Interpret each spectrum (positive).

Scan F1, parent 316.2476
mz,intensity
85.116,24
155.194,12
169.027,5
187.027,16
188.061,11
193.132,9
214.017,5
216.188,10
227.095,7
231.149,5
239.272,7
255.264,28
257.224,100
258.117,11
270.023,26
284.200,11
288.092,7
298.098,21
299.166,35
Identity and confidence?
Composition C17H34NO4+; not identified further. A better scan would help confirm this. Much of the strong signal is not assigned to this ion. RT 215 s.

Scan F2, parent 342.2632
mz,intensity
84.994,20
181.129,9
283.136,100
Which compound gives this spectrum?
Composition C19H36NO4+; not identified further. A better scan would help confirm this. Much of the strong signal is not assigned to this ion. RT 237 s.

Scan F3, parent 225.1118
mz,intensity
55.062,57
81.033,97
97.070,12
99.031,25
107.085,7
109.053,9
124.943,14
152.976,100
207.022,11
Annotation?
Composition C12H17O4+; not identified further. A better scan would help confirm this. Much of the strong signal is not assigned to this ion. RT 218 s.

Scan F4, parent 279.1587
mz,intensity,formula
149.023,100,C8H5O3+
260.862,7,
279.155,11,
Identity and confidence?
Tentatively Dibutyl phthalate, CCCCOC(=O)c1ccccc1C(=O)OCCCC or a related isomer (C16H22O4, [M+H]+). Class: Benzene and substituted derivatives. RT 188 s.
Ranked candidates for C16H22O4 [M+H]+: Dibutyl phthalate, CCCCOC(=O)c1ccccc1C(=O)OCCCC: 0.51; Diisobutyl phthalate, CC(C)COC(=O)c1ccccc1C(=O)OCC(C)C: 0.07; MEHP, CCCCC(CC)COC(=O)c1ccccc1C(=O)O: 0.05; something else: 0.37

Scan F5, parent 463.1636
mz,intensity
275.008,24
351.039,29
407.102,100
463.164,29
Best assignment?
Neutral losses: C4H8 to 407.102. Candidate ion formulas, none certain: C20H33O8P2+ 0.43. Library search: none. RT 246 s.

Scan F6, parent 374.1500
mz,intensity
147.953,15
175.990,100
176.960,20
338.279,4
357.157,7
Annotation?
Ion formula probably C19H21FN3O4+. A better scan would help confirm this. RT 226 s.

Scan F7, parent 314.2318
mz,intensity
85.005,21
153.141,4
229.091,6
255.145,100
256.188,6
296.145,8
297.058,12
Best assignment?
Ion formula probably C17H32NO4+. RT 196 s.

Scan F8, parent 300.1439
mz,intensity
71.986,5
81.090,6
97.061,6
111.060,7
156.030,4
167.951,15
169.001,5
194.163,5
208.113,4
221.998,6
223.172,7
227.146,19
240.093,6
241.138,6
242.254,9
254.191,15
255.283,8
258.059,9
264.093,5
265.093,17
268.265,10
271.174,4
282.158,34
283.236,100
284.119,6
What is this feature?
Ion formula probably C14H22NO6+. A better scan would help confirm this. Much of the strong signal is not assigned to this ion. RT 250 s.

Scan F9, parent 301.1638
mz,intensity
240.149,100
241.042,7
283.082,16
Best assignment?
Ion formula probably C15H25O6+. This ion alone may not settle the call. Much of the strong signal is not assigned to this ion. RT 231 s.

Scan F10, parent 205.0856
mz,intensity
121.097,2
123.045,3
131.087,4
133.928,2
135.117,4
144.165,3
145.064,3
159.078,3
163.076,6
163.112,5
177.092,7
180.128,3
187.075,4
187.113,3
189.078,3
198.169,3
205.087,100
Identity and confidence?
Ion formula probably C12H13O3+. RT 203 s.

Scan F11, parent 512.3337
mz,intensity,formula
104.107,30,C5H14NO+
184.073,100,C5H15NO4P+
494.324,9,C24H49NO7P+ loss of H2O
512.334,31,precursor
Best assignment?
Tentatively the lipid LPC 16:0;O (C24H50NO8P, [M+H]+). RT 211 s.

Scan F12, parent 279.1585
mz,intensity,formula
149.023,100,C8H5O3+
Best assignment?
Tentatively Dibutyl phthalate, CCCCOC(=O)c1ccccc1C(=O)OCCCC or a related isomer (C16H22O4, [M+H]+). Class: Benzene and substituted derivatives. RT 254 s.
Ranked candidates for C16H22O4 [M+H]+: Dibutyl phthalate, CCCCOC(=O)c1ccccc1C(=O)OCCCC: 0.52; Diisobutyl phthalate, CC(C)COC(=O)c1ccccc1C(=O)OCC(C)C: 0.07; MEHP, CCCCC(CC)COC(=O)c1ccccc1C(=O)O: 0.05; something else: 0.36

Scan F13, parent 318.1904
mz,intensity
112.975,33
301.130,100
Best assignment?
Ion formula probably C15H28NO6+. A better scan would help confirm this. Much of the strong signal is not assigned to this ion. RT 226 s.

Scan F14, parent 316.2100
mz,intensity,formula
102.091,9,C5H12NO+
123.117,3,C9H15+
159.065,2,C7H11O4+
176.092,11,C7H14NO4+
216.123,34,C10H18NO4+
256.163,2,
257.177,2,
260.149,1,C12H22NO5+ loss of C4H8
316.212,100,precursor
What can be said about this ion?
Ion C16H30NO5+, likely [M+H]+ of C16H29NO5; structure open. RT 185 s.
Ranked candidates for C16H29NO5 [M+H]+: COC(=O)CCC(=O)OCCN1C(C)(C)CC(O)CC1(C)C: 0.37; C=C(CC(=O)OC)OOCCN1C(C)(C)CC(O)CC1(C)C: 0.17; something else: 0.46

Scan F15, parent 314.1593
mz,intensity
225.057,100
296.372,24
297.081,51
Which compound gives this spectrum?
Composition C15H24NO6+; not identified further. A better scan would help confirm this. Much of the strong signal is not assigned to this ion. RT 219 s.

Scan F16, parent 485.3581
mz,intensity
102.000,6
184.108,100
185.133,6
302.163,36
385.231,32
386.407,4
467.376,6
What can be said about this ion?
Ion formula probably C26H49N2O6+. A better scan would help confirm this. RT 208 s.

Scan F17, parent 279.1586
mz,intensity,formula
95.085,4,C7H11+
149.023,100,C8H5O3+
260.860,6,
What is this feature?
Tentatively Dibutyl phthalate, CCCCOC(=O)c1ccccc1C(=O)OCCCC or a related isomer (C16H22O4, [M+H]+). Class: Benzene and substituted derivatives. RT 229 s.
Ranked candidates for C16H22O4 [M+H]+: Dibutyl phthalate, CCCCOC(=O)c1ccccc1C(=O)OCCCC: 0.51; Diisobutyl phthalate, CC(C)COC(=O)c1ccccc1C(=O)OCC(C)C: 0.07; MEHP, CCCCC(CC)COC(=O)c1ccccc1C(=O)O: 0.05; something else: 0.37

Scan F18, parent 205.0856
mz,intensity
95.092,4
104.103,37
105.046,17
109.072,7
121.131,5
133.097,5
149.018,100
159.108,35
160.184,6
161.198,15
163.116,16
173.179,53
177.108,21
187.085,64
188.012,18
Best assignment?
Ion formula probably C12H13O3+. A better scan would help confirm this. Much of the strong signal is not assigned to this ion. RT 224 s.

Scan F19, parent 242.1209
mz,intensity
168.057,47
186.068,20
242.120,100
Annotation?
Ion formula probably C12H20NO2S+. A better scan would help confirm this. RT 206 s.

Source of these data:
Acquired on: LTQ Velos ETD
Method: LC-MS/MS lipidomics, positive mode
Run type: pooled QC
Study: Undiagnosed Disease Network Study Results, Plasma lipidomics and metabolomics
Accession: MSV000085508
